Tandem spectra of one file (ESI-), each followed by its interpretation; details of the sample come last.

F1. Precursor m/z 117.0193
strong (>30%): 73.029 [C3H5O2- loss of CO2] 59.014 [C2H3O2- loss of C2H2O2]
medium (5-30%): 117.019 [C4H5O4- (precursor)] 99.926 99.008 [C4H3O3- loss of H2O] 75.009 [C2H3O3- loss of C2H2O] 60.975
weak (<5%): 90.018 71.050 56.914
ID: Tentatively Succinic acid, O=C(O)CCC(=O)O (C4H6O4, [M-H]-). Estimated probability 0.63. Retention 7.2 min. Collision energy 35.
Structure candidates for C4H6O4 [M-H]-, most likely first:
  Succinic acid, O=C(O)CCC(=O)O 63%
  other 37%

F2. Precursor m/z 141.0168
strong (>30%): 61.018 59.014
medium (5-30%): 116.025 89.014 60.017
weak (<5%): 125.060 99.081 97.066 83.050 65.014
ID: The ion is C4H6NaO4-. This ion alone may not settle the call. Some main peaks are unassigned, so the spectrum may be mixed. Retention 7.2 min. Collision energy 35.

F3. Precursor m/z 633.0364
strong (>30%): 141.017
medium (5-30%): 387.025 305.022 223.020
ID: Likely salt cluster ion: C16H24O16Na7-. Estimated probability 0.91. Retention 7.2 min. Collision energy 35.

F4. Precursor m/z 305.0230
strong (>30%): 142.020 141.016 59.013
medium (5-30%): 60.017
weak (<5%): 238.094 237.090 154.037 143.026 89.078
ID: Likely salt cluster ion: C8H12O8Na3-. Estimated probability 0.97. Retention 7.2 min. Collision energy 35.

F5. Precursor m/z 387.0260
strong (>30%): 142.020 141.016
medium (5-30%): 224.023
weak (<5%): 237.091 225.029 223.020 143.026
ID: Likely salt cluster ion: C10H15O10Na4-. Estimated probability 0.82. Retention 7.2 min. Collision energy 35.

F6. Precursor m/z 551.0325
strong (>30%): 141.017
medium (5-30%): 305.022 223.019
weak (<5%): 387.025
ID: Likely salt cluster ion: C14H21O14Na6-. Estimated probability 0.94. Retention 7.2 min. Collision energy 35.

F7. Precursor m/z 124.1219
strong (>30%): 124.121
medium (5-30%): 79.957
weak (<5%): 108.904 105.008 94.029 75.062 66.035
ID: Likely inorganic or metal-containing ion. A better scan would help confirm this. Estimated probability 0.78. Retention 7.2 min. Collision energy 35.

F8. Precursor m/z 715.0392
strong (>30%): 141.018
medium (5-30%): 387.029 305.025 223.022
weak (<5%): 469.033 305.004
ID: Likely salt cluster ion: C18H27O18Na8-. Estimated probability 0.56. Retention 7.2 min. Collision energy 35.

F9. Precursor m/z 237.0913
strong (>30%): 79.957
medium (5-30%): 106.980 [C2H3O3S-] 80.956
weak (<5%): 208.083 194.068 107.984 93.973 80.965
ID: [M-H]- of C8H18N2O4S, probably 4-(2-Hydroxyethyl)-1-piperazineethanesulfonic acid, O=S(=O)(O)CCN1CCN(CCO)CC1. Class: Diazinanes. Estimated probability 0.84. Retention 7.2 min. Collision energy 35.
Structure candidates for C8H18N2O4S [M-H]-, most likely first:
  4-(2-Hydroxyethyl)-1-piperazineethanesulfonic acid, O=S(=O)(O)CCN1CCN(CCO)CC1 84%
  other 16%

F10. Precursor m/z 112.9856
strong (>30%): 68.995 [CF3- loss of CO2]
weak (<5%): 112.985 [C2F3O2- (precursor)]
ID: [M-H]- of C2HF3O2, probably Trifluoroacetic acid, O=C(O)C(F)(F)F. Class: Carboxylic acids and derivatives. A better scan would help confirm this. Estimated probability 0.77. Retention 7.2 min. Collision energy 35.
Structure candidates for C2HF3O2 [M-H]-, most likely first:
  Trifluoroacetic acid, O=C(O)C(F)(F)F 77%
  other 23%

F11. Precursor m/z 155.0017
strong (>30%): 59.014 [C2H3O2- loss of CH4O3S]
weak (<5%): 94.980 76.970 72.993
ID: Best ion formula, uncertain: C3H7O5S-. The call may need more than this one scan. Estimated probability 0.84. Retention 7.2 min. Collision energy 35.
Structure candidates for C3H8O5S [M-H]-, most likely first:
  LLQ, O=S(=O)(O)CC(O)CO 45%
  2,2-dihydroxypropane-1-sulfonic acid, CC(O)(O)CS(=O)(=O)O 3%
  other 52%

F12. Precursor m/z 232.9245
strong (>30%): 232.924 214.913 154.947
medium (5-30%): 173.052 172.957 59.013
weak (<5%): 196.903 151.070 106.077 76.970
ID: Likely inorganic or metal-containing ion. Estimated probability 0.80. Retention 7.2 min. Collision energy 35.

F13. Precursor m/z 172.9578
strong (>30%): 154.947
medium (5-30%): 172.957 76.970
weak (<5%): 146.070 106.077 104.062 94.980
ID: Likely inorganic or metal-containing ion. Estimated probability 0.80. Retention 7.2 min. Collision energy 35.

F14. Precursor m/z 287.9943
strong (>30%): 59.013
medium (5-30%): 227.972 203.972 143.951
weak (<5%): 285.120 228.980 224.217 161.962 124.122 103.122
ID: Formula candidates: C8H8N3O5P2- (score 0.83, explains 74%). Top candidate: [M-H]- of C8H9N3O5P2. Assuming C8H8N3O5P2-: main product ions: 227.972 C6H4N3O3P2-, 203.972 C4H4N3O3P2-, 59.013 C2H3O2-. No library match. Retention 7.2 min. Collision energy 35.

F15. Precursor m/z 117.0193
strong (>30%): 73.029 [C3H5O2- loss of CO2] 59.013 [C2H3O2- loss of C2H2O2]
medium (5-30%): 117.019 [C4H5O4- (precursor)] 99.925 99.008 [C4H3O3- loss of H2O] 75.008 [C2H3O3- loss of C2H2O]
weak (<5%): 90.018 71.050 60.975 55.019
ID: Tentatively Succinic acid, O=C(O)CCC(=O)O (C4H6O4, [M-H]-). Estimated probability 0.63. Retention 7.2 min. Collision energy 35.
Structure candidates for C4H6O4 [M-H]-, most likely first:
  Succinic acid, O=C(O)CCC(=O)O 63%
  other 37%

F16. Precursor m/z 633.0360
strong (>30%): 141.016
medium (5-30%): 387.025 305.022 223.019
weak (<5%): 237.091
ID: Likely salt cluster ion: C16H24O16Na7-. Estimated probability 0.73. Retention 7.2 min. Collision energy 35.

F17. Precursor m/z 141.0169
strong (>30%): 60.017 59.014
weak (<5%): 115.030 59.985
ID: The ion is C4H6NaO4-. This ion alone may not settle the call. Some main peaks are unassigned, so the spectrum may be mixed. Retention 7.2 min. Collision energy 35.

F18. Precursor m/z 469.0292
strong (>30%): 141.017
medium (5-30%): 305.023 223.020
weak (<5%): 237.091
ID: Likely salt cluster ion: C12H18O12Na5-. Estimated probability 0.52. Retention 7.2 min. Collision energy 35.

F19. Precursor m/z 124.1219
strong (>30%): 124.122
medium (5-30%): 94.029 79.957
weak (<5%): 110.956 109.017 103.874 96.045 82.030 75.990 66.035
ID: No confident formula. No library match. Retention 7.3 min. Collision energy 35.

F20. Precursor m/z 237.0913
strong (>30%): 79.957
medium (5-30%): 106.981 [C2H3O3S-] 80.956
weak (<5%): 208.084 194.068 107.984 80.965 80.961
ID: [M-H]- of C8H18N2O4S, probably 4-(2-Hydroxyethyl)-1-piperazineethanesulfonic acid, O=S(=O)(O)CCN1CCN(CCO)CC1. Class: Diazinanes. Estimated probability 0.84. Retention 7.3 min. Collision energy 35.
Structure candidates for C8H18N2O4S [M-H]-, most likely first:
  4-(2-Hydroxyethyl)-1-piperazineethanesulfonic acid, O=S(=O)(O)CCN1CCN(CCO)CC1 84%
  other 16%

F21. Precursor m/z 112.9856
strong (>30%): 68.995 [CF3- loss of CO2]
weak (<5%): 112.985 [C2F3O2- (precursor)]
ID: [M-H]- of C2HF3O2, probably Trifluoroacetic acid, O=C(O)C(F)(F)F. Class: Carboxylic acids and derivatives. A better scan would help confirm this. Estimated probability 0.77. Retention 7.3 min. Collision energy 35.
Structure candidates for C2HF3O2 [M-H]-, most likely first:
  Trifluoroacetic acid, O=C(O)C(F)(F)F 77%
  other 23%

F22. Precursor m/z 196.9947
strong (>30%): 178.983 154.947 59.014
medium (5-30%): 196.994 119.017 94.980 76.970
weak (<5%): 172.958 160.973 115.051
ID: Neutral losses: H2O to 178.983, C3H6 to 154.947. Formula candidates: C5H9O4S2- (score 0.89, explains 85%). Top candidate: [M-H]- of C5H10O4S2. Assuming C5H9O4S2-: main product ions: 178.983 C5H7O3S2-, 154.947 C2H3O4S2-, 119.017 C4H7O2S-, 94.980 CH3O3S-, 76.970 CHO2S-, 59.014 C2H3O2-. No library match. Retention 7.3 min. Collision energy 35.

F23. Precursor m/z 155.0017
strong (>30%): 59.014 [C2H3O2- loss of CH4O3S]
weak (<5%): 94.980 76.970 72.993
ID: Best ion formula, uncertain: C3H7O5S-. The call may need more than this one scan. Estimated probability 0.84. Retention 7.3 min. Collision energy 35.
Structure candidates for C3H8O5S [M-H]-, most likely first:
  LLQ, O=S(=O)(O)CC(O)CO 45%
  2,2-dihydroxypropane-1-sulfonic acid, CC(O)(O)CS(=O)(=O)O 3%
  other 52%

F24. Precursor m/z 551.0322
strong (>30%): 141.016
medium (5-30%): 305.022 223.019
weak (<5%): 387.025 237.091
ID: Likely salt cluster ion: C14H21O14Na6-. Estimated probability 0.94. Retention 7.3 min. Collision energy 35.

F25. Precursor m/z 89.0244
strong (>30%): 89.024 [C3H5O3- (precursor)]
medium (5-30%): 59.013 [C2H3O2- loss of CH2O]
weak (<5%): 76.022 71.014 [C3H3O2- loss of H2O]
ID: Likely formula C3H6O3 ([M-H]-, ion C3H5O3-). Estimated probability 0.90. Retention 7.3 min. Collision energy 35.
Structure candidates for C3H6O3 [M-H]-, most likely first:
  2-methyloxirane-2,3-diol, CC1(O)OC1O 28%
  cyclopropane-1,1,2-triol, OC1CC1(O)O 10%
  Dihydroxyacetone, O=C(CO)CO 10%
  Methoxyacetic acid, COCC(=O)O 7%
  other 45%

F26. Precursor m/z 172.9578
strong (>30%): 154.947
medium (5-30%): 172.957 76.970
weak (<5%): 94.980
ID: Likely inorganic or metal-containing ion. Estimated probability 0.80. Retention 7.3 min. Collision energy 35.

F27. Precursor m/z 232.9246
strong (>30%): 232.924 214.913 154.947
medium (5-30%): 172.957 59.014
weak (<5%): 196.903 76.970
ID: Likely inorganic or metal-containing ion. Estimated probability 0.80. Retention 7.3 min. Collision energy 35.

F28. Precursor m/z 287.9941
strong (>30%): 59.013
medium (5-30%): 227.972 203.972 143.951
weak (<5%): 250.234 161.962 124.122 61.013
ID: Formula candidates: C8H8N3O5P2- (score 0.54, explains 85%). Top candidate: [M-H]- of C8H9N3O5P2. Assuming C8H8N3O5P2-: peaks explained: 227.972 C6H4N3O3P2-, 203.972 C4H4N3O3P2-, 59.013 C2H3O2-. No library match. Retention 7.3 min. Collision energy 35.

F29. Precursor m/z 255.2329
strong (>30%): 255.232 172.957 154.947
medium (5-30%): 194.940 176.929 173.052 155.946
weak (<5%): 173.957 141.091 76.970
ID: The ion is C16H31O2-. Some main peaks are unassigned, so the spectrum may be mixed. The spectrum may be mixed. Retention 7.3 min. Collision energy 35.

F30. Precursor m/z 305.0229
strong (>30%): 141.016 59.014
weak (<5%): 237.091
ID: Likely salt cluster ion: C8H12O8Na3-. Estimated probability 0.96. Retention 7.3 min. Collision energy 35.

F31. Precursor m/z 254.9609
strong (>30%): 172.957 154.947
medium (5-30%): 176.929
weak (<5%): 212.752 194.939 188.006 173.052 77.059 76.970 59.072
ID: Likely inorganic or metal-containing ion. Estimated probability 0.80. The spectrum may be mixed. Retention 7.3 min. Collision energy 35.

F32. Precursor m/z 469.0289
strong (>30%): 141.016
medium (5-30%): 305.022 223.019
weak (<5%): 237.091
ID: Likely salt cluster ion: C12H18O12Na5-. Estimated probability 0.52. Retention 7.3 min. Collision energy 35.

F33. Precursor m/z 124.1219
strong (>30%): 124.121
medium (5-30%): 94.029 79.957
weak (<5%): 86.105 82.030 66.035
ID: No confident formula. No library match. Retention 7.3 min. Collision energy 35.

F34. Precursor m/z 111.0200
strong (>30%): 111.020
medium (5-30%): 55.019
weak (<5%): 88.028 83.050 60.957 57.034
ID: Likely formula C4H4N2O2 ([M-H]-, ion C4H3N2O2-). Retention 7.3 min. Collision energy 35.

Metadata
Organism or sample type: Homo sapiens
Acquired on: Thermo Orbitrap Fusion Lumos Tribrid
Sample metadata: method: HILIC negative mode; clinical group: leukemia; material: pre-infusion CD19 CAR-T cells; outcome: Short term responders; sample source: CAR-T cells
Title: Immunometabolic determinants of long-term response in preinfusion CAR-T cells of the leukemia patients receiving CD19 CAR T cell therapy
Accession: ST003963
